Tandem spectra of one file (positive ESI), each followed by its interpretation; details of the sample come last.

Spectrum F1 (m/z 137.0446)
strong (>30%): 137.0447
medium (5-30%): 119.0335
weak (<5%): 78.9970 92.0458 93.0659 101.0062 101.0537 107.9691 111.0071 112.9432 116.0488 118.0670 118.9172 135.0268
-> Mass differences fit H2O to 119.0335. Ion C4H9O5+, likely [M+H]+ of C4H8O5; structure open. tR 0.9 min.

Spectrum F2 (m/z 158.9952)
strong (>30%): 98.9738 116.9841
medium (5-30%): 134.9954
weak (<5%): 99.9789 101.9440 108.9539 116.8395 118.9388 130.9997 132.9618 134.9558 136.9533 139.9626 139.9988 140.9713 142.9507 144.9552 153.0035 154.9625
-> Likely inorganic or metal-containing ion. tR 2.0 min.

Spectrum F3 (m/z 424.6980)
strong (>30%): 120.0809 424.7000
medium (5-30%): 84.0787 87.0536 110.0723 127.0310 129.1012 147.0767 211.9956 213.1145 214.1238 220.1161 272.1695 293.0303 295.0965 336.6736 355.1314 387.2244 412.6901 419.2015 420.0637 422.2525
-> Low-mass fragments fit 120.0809 C8H10N+, 87.0536 C3H7N2O+. Commonly read as 120.0809 (phenylalanine immonium), though other structures fit. tR 3.4 min.

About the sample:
Source: Mus musculus
MS platform: maXis
Study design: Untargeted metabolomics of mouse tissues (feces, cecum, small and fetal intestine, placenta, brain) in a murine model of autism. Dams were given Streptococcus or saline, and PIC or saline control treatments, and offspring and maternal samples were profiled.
Title: CalTech murine model autism study
